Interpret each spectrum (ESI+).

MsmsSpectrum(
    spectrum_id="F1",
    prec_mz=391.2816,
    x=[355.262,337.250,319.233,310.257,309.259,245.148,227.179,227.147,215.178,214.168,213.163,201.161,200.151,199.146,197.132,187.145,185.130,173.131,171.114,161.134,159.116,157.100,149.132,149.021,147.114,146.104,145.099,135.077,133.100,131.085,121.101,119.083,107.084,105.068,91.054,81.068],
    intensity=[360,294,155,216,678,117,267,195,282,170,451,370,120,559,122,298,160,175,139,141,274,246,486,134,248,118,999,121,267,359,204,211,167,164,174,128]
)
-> [M+H]+ of C24H38O4; best candidate, uncertain: 12-Ketolithocholic acid, CC(CCC(=O)O)C1CCC2C3CCC4CC(O)CCC4(C)C3CC(=O)C12C. Class: Steroids and steroid derivatives. tR 5.9 min.
Chance of each structure for C24H38O4 [M+H]+: 12-Ketolithocholic acid, CC(CCC(=O)O)C1CCC2C3CCC4CC(O)CCC4(C)C3CC(=O)C12C, p=0.55 | CC(CC(O)C(=O)O)C1CCC2C3CCC4CCCCC4(C)C3CC(=O)C12C, p=0.05 | 7beta-Hydroxy-12-oxo-5beta-cholan-24-oic Acid, CC(CCC(=O)O)C1CCC2C3C(O)CC4CCCCC4(C)C3CC(=O)C12C, p=0.04 | not listed, p=0.36
Annotated peaks: 91.054 = C7H7+ | 105.068 = C8H9+ | 107.084 = C8H11+ | 119.083 = C9H11+ | 121.101 = C9H13+ | 131.085 = C10H11+ | 133.100 = C10H13+ | 145.099 = C11H13+ | 149.021 = C8H5O3+ | 149.132 = C11H17+ | 157.100 = C12H13+ | 159.116 = C12H15+ | 173.131 = C13H17+ | 185.130 = C14H17+ | 187.145 = C14H19+ | 197.132 = C15H17+ | 199.146 = C15H19+ | 201.161 = C15H21+ | 213.163 = C16H21+ | 215.178 = C16H23+ | 227.179 = C17H23+ | 337.250 = C24H33O+ (3 H2O lost) | 355.262 = C24H35O2+ (2 H2O lost)

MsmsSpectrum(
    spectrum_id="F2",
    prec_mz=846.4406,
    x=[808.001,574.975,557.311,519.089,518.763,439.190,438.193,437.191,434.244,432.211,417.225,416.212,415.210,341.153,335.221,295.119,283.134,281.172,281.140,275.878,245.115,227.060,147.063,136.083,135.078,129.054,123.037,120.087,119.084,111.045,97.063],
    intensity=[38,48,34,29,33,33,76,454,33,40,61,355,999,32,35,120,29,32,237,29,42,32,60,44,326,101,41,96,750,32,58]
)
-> Tentative composition C48H64NO12+. Another ion of the same compound would help confirm this. tR 6.1 min.
Annotated peaks: 97.063 = C6H9O+ | 119.084 = C9H11+ | 129.054 = C6H9O3+ | 135.078 = C9H11O+ | 147.063 = C6H11O4+ | 245.115 = C15H17O3+ | 417.225 = C24H33O6+ | 432.211 = C27H30NO4+ | 437.191 = C26H29O6+

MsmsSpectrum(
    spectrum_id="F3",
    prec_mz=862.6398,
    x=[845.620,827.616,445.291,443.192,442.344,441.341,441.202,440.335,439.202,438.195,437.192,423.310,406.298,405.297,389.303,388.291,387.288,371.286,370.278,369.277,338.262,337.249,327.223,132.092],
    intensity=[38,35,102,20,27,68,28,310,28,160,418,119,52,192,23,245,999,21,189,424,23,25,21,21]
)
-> Tentative composition C50H88NO10+. Another ion of the same compound would help confirm this. tR 6.2 min.
Annotated peaks: 369.277 = C25H37O2+ | 405.297 = C25H41O4+ | 437.192 = C26H29O6+ | 440.335 = C25H46NO5+ | 445.291 = C27H41O5+

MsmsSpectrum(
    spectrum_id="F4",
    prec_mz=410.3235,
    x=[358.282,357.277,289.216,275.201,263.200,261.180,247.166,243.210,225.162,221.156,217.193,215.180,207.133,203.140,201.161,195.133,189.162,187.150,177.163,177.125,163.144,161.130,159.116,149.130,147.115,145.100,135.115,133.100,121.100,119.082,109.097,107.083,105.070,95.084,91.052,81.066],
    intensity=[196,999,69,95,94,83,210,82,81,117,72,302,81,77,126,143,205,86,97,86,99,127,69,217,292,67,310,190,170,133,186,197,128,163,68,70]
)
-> [M+NH4]+ of C24H40O4; probably Deoxycholic acid, CC(CCC(=O)O)C1CCC2C3CCC4CC(O)CCC4(C)C3CC(O)C12C or a near isomer. Class: Steroids and steroid derivatives. tR 6.2 min.
Chance of each structure for C24H40O4 [M+NH4]+: Deoxycholic acid, CC(CCC(=O)O)C1CCC2C3CCC4CC(O)CCC4(C)C3CC(O)C12C, p=0.40 | Hyodeoxycholic acid, CC(CCC(=O)O)C1CCC2C3CC(O)C4CC(O)CCC4(C)C3CCC12C, p=0.08 | ChenoDeoxyCholic acid, CC(CCC(=O)O)C1CCC2C3C(O)CC4CC(O)CCC4(C)C3CCC12C, p=0.08 | CC(CCC(=O)O)C1CCC2C3CCC4CC(O)CCC4(C)C3C(O)CC12C, p=0.04 | 11beta,12beta-Dihydroxy-5beta-cholan-24-oic Acid, CC(CCC(=O)O)C1CCC2C3CCC4CCCCC4(C)C3C(O)C(O)C12C, p=0.04 | not listed, p=0.36
Annotated peaks: 91.052 = C7H7+ | 95.084 = C7H11+ | 105.070 = C8H9+ | 121.100 = C9H13+ | 133.100 = C10H13+ | 135.115 = C10H15+ | 145.100 = C11H13+ | 147.115 = C11H15+ | 149.130 = C11H17+ | 159.116 = C12H15+ | 161.130 = C12H17+ | 177.125 = C12H17O+ | 177.163 = C13H21+ | 189.162 = C14H21+ | 201.161 = C15H21+ | 203.140 = C14H19O+ | 217.193 = C16H25+ | 225.162 = C17H21+ | 263.200 = C17H27O2+ | 357.277 = C24H37O2+ (2 H2O + NH3 lost)

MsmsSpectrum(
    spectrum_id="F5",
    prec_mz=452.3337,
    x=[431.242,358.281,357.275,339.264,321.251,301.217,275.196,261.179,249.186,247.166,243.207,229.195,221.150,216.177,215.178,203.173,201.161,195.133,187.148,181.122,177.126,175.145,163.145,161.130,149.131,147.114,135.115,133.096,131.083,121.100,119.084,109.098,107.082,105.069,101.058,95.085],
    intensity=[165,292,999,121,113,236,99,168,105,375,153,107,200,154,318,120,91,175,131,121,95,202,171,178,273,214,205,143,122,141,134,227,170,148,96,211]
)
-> Tentatively CC(=O)OC1CCC2(C)C(CCC3C2CC(O)C2(C)C(C(C)CCC(=O)O)CCC32)C1 or a related isomer (C26H42O5, [M+NH4]+). Class: Steroids and steroid derivatives. tR 6.3 min.
Chance of each structure for C26H42O5 [M+NH4]+: CC(=O)OC1CCC2(C)C(CCC3C2CC(O)C2(C)C(C(C)CCC(=O)O)CCC32)C1, p=0.30 | CC(=O)OC1CC2C(CCC3CC(O)CCC32C)C2CCC(C(C)CCC(=O)O)C12C, p=0.13 | CC(=O)OC1CCC2(C)C(C1)CC(O)C1C2CCC2(C)C(C(C)CCC(=O)O)CCC12, p=0.10 | CC(=O)OC1CC2CC(O)CCC2(C)C2CCC3(C)C(C(C)CCC(=O)O)CCC3C12, p=0.05 | CC(=O)OC1CCC2(C)C3CCC4(C)C(C(C)CCC(=O)O)CCC4C3CCC2(O)C1, p=0.05 | not listed, p=0.37
Annotated peaks: 95.085 = C7H11+ | 101.058 = C5H9O2+ | 105.069 = C8H9+ | 119.084 = C9H11+ | 121.100 = C9H13+ | 131.083 = C10H11+ | 135.115 = C10H15+ | 147.114 = C11H15+ | 149.131 = C11H17+ | 161.130 = C12H17+ | 175.145 = C13H19+ | 177.126 = C12H17O+ | 181.122 = C11H17O2+ | 187.148 = C14H19+ | 201.161 = C15H21+ | 215.178 = C16H23+ | 221.150 = C14H21O2+ | 243.207 = C18H27+ | 247.166 = C16H23O2+ | 275.196 = C18H27O2+ | 339.264 = C24H35O+ | 357.275 = C24H37O2+ (C2H9NO3 lost)

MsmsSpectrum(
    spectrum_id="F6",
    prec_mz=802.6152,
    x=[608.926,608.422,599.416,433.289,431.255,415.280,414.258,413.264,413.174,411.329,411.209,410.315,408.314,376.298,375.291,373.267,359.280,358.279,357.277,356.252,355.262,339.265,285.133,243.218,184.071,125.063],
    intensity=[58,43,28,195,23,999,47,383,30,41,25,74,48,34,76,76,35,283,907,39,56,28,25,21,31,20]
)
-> Tentative composition C48H84NO8+. Another ion of the same compound would help confirm this. tR 6.3 min.
Annotated peaks: 355.262 = C24H35O2+ | 357.277 = C24H37O2+ | 373.267 = C24H37O3+ | 413.264 = C26H37O4+ | 415.280 = C26H39O4+

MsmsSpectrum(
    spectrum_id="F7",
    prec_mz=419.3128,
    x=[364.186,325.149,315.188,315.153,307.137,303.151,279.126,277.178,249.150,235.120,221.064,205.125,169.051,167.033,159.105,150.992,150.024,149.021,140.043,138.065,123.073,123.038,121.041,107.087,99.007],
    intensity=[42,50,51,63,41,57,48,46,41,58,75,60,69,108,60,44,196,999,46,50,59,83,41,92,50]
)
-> Ion C26H43O4+, likely [M+H]+ of C26H42O4; structure open. Class: Benzene and substituted derivatives. tR 10.0 min.
Annotated peaks: 99.007 = C4H3O3+ | 149.021 = C8H5O3+ | 167.033 = C8H7O4+ | 277.178 = C17H25O3+

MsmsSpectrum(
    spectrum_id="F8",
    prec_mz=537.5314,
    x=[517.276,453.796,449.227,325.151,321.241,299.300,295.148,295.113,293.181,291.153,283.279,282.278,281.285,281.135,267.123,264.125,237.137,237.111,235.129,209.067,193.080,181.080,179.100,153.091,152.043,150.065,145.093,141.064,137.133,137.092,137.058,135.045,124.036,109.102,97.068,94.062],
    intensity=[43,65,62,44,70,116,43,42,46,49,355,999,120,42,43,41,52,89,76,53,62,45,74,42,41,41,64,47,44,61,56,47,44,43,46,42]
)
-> Tentative composition C34H69N2O2+. Class: Fatty Acyls. tR 10.4 min.
Chance of each structure for C34H68N2O2 [M+H]+: N-[2-(hexadecanoylamino)ethyl]hexadecanamide, CCCCCCCCCCCCCCCC(=O)NCCNC(=O)CCCCCCCCCCCCCCC, p=0.40 | not listed, p=0.60
Annotated peaks: 137.058 = C8H9O2+ | 137.133 = C10H17+ | 282.278 = C18H36NO+

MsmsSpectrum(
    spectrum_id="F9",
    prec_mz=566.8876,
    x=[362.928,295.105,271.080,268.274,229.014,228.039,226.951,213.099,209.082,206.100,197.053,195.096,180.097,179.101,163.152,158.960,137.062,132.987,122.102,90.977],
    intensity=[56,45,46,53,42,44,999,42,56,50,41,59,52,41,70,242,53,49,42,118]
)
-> Likely inorganic or metal-containing ion. tR 13.2 min.

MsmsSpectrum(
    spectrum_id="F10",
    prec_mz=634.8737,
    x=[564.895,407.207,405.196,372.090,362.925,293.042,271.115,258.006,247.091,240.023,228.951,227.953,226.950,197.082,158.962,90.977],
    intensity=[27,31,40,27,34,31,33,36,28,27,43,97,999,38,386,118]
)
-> Likely inorganic or metal-containing ion. tR 13.2 min.

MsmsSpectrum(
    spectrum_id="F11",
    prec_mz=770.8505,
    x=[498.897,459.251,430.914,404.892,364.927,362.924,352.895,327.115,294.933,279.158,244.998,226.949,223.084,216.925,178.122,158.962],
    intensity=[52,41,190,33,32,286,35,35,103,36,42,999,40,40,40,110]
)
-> Probably not a sample metabolite as such: salt cluster ion, C11H7O18F6Na10+. A better scan would help confirm this. tR 13.2 min.

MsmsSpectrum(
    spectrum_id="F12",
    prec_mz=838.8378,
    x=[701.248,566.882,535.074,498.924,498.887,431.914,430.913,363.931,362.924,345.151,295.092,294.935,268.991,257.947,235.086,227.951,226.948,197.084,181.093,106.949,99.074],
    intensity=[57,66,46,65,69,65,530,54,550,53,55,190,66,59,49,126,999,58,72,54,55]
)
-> Probably not a sample metabolite as such: salt cluster ion, C12H8O20F6Na11+. tR 13.2 min.

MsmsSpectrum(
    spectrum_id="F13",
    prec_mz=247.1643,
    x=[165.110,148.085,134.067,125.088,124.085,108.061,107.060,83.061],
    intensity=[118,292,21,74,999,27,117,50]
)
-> Tentative composition C12H19N6+. tR 13.2 min.
Annotated peaks: 83.061 = C4H7N2+ | 107.060 = C6H7N2+ | 124.085 = C6H10N3+ | 148.085 = C8H10N3+ (C4H9N3 lost)

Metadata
Sample origin: Mus musculus
MS platform: maXis
Preparation in this study: Fecal cultures exposed to bile acid conjugates, extracted, and analysed by LC-MS/MS on a Bruker maXis qTOF.
Study design: Fecal cultures were incubated with microbially conjugated bile acids (amino acid conjugates of Gly, Ile, Leu, Phe, Tyr) at three concentrations. Blanks, extraction blanks, no-sample wells and unexposed fecal samples serve as controls.
Run details: treatment: Leu-conjugated bile acid; method: LC-MS maXis; dose: 25 uM; material: fecal culture
Study: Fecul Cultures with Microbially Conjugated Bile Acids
Tags: Bile acid
